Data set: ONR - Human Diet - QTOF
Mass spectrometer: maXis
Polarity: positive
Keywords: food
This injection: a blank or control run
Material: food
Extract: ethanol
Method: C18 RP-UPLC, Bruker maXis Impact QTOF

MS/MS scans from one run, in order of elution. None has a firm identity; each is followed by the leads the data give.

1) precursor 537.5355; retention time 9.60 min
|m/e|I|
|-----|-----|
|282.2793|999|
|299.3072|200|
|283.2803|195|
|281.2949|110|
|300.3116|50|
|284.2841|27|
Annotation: [M+H]+ of C34H68N2O2; a weak lead is N-[2-(hexadecanoylamino)ethyl]hexadecanamide, CCCCCCCCCCCCCCCC(=O)NCCNC(=O)CCCCCCCCCCCCCCC or something close to it. Likely class: Fatty Acyls.
Peak assignments: 281.2949: C18H37N2+; 282.2793: C18H36NO+
Chance of each structure for C34H68N2O2 [M+H]+: N-[2-(hexadecanoylamino)ethyl]hexadecanamide, CCCCCCCCCCCCCCCC(=O)NCCNC(=O)CCCCCCCCCCCCCCC: 68%; not listed: 32%

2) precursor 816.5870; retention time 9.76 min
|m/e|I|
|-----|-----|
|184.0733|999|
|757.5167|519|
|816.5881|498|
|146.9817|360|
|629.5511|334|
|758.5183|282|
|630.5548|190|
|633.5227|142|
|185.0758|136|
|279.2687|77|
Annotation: Best ion formula, uncertain: C46H84NNaO7P+. Likely class: Glycerophospholipids.
Peak assignments: 279.2687: C19H35O+; 629.5511: C41H73O4+ loss of C5H11NNaO3P; 757.5167: C43H75NaO7P+ loss of C3H9N; 816.5881: precursor

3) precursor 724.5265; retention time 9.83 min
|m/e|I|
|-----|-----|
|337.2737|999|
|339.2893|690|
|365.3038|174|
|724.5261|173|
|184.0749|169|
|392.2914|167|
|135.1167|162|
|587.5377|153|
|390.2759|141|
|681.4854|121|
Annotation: Ion C41H75NO7P+, likely [M+H]+ of C41H74NO7P; structure open. Likely class: Glycerophospholipids. This scan alone may not settle the call.
Peak assignments: 135.1167: C10H15+; 337.2737: C21H37O3+; 339.2893: C21H39O3+; 365.3038: C23H41O3+; 390.2759: C20H41NO4P+; 392.2914: C20H43NO4P+; 587.5377: C39H71O3+ loss of C2H4NO4P; 681.4854: C39H70O7P+ loss of C2H5N; 724.5261: precursor

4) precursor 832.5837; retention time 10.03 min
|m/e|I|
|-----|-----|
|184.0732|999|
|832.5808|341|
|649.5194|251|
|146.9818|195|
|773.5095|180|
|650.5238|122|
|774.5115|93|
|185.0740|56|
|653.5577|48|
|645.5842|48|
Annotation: Best ion formula, uncertain: C46H84NNaO8P+. Likely class: Glycerophospholipids.
Peak assignments: 773.5095: C43H75NaO8P+ loss of C3H9N; 832.5808: precursor

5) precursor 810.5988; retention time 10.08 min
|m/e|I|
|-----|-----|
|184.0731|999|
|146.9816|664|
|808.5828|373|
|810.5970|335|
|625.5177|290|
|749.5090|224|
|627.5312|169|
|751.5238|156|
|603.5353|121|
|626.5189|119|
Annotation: Ion formula C46H85NO8P+; adduct and structure open. This scan alone may not settle the call.

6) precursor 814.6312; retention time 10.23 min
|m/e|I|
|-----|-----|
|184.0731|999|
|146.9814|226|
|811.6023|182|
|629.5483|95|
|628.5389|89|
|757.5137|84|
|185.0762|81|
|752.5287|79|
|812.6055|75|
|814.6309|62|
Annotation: Ion C46H89NO8P+, likely [M+H]+ of C46H88NO8P; structure open. Likely class: Glycerophospholipids. This scan alone may not settle the call.
Peak assignments: 629.5483: C41H73O4+ loss of C5H16NO4P; 814.6309: precursor

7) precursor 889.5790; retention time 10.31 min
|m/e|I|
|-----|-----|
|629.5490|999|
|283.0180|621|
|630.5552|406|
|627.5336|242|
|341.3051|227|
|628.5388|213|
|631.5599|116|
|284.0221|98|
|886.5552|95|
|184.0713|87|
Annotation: A weak lead: PI 38:3, C47H85O13P, [M+H]+.
Peak assignments: 341.3051: C21H41O3+; 627.5336: C41H71O4+; 629.5490: C41H73O4+

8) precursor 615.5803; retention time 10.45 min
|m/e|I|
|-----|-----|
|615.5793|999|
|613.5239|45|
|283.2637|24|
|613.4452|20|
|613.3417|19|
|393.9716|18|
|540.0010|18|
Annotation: Ion formula C38H76N2NaO2+; adduct and structure open. Another ion of the same compound would help confirm this.

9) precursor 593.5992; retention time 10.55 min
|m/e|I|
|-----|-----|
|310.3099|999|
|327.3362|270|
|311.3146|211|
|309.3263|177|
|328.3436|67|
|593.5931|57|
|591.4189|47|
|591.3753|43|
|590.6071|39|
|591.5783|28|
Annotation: Likely CCCCCCCCCCCCCCCCCC(=O)NCCNC(=O)CCCCCCCCCCCCCCCCC or a close isomer (C38H76N2O2, [M+H]+). Likely class: Fatty Acyls.
Peak assignments: 309.3263: C20H41N2+; 310.3099: C20H40NO+; 327.3362: C20H43N2O+; 593.5931: precursor
Chance of each structure for C38H76N2O2 [M+H]+: CCCCCCCCCCCCCCCCCC(=O)NCCNC(=O)CCCCCCCCCCCCCCCCC: 75%; not listed: 25%

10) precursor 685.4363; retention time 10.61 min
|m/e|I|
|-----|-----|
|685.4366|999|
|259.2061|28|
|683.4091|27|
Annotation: [M+Na]+ of C42H63O4P, probably Tris(2,4-di-tert-butylphenyl)phosphate, CC(C)(C)c1ccc(OP(=O)(Oc2ccc(C(C)(C)C)cc2C(C)(C)C)Oc2ccc(C(C)(C)C)cc2C(C)(C)C)c(C(C)(C)C)c1. Likely class: Organic phosphoric acids and derivatives. Another ion of the same compound would help confirm this.
Peak assignments: 259.2061: C18H27O+; 685.4366: precursor

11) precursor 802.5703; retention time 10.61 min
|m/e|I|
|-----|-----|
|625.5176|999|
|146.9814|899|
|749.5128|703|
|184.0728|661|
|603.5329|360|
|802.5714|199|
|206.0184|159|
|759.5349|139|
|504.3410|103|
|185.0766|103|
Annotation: Best ion formula, uncertain: C45H82NNaO7P+. Likely class: Glycerophospholipids. This scan alone may not settle the call.
Peak assignments: 206.0184: C4H10NNaO5P+; 504.3410: C24H52NNaO6P+; 802.5714: precursor

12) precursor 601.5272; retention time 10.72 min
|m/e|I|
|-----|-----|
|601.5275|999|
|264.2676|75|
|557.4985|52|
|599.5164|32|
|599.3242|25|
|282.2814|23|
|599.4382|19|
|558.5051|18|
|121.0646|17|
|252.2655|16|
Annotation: Best ion formula, uncertain: C36H70N2NaO3+. Another ion of the same compound would help confirm this.

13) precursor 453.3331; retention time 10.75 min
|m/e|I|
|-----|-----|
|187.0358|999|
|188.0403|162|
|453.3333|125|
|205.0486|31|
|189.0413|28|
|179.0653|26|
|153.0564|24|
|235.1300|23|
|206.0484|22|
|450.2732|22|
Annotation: Best ion formula, uncertain: C28H46NaO3+.
Peak assignments: 187.0358: C9H8NaO3+; 453.3333: precursor
Chance of each structure for C28H46O3 [M+Na]+: Cc1c(O)cc2c(c1C=O)OC(C)(CCCC(C)CCCC(C)CCCC(C)C)CC2: 11%; Cc1cc(O)c(C=O)c2c1OC(C)(CCCC(C)CCCC(C)CCCC(C)C)CC2: 10%; CC(=O)c1c(O)ccc2c1OC(C)(CCCC(C)CCCC(C)CCCC(C)C)CC2: 6%; CC(=O)c1cc2c(cc1O)OC(C)(CCCC(C)CCCC(C)CCCC(C)C)CC2: 4%; not listed: 69%

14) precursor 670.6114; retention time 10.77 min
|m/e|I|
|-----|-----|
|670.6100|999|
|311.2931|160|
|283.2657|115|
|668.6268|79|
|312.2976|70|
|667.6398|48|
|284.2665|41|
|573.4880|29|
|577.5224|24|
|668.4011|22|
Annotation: Ion formula C42H81NNaO3+; adduct and structure open. Another ion of the same compound would help confirm this.

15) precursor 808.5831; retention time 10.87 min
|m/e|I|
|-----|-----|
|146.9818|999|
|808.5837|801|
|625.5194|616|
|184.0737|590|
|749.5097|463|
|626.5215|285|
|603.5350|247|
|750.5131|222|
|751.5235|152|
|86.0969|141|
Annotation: Likely the lipid PC 36:2 (C44H84NO8P, [M+Na]+). Another ion of the same compound would help confirm this.
Peak assignments: 86.0969: C5H12N+; 749.5097: C41H75NaO8P+ loss of C3H9N; 751.5235: C41H77NaO8P+ loss of C3H7N; 808.5837: precursor
